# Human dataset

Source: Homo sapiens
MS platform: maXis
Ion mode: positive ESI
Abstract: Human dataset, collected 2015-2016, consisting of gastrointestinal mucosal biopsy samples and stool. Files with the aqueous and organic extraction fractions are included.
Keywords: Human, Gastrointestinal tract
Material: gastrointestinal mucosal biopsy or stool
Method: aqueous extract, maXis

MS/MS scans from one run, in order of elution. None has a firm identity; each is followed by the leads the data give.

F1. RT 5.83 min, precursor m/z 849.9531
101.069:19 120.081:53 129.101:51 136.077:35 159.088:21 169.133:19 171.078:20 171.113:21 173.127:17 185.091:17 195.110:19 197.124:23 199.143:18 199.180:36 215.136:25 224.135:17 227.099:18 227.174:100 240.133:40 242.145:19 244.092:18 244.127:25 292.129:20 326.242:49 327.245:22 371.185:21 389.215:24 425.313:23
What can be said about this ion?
No formula scored well. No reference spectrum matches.

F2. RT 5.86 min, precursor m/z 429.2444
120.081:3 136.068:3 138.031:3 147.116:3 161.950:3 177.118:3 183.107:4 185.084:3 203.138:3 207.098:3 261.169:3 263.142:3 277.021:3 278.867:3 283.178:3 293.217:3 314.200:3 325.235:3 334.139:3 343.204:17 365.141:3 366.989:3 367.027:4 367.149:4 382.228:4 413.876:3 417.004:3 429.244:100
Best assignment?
Small ions: 147.116 C11H15+. No formula scored well. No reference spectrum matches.

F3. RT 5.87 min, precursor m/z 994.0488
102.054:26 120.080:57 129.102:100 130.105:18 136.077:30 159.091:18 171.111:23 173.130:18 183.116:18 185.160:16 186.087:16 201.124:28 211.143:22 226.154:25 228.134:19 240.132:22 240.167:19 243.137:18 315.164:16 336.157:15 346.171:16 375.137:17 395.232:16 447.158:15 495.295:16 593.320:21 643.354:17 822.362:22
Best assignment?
Small ions: 102.054 C4H8NO2+. No formula scored well. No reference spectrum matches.
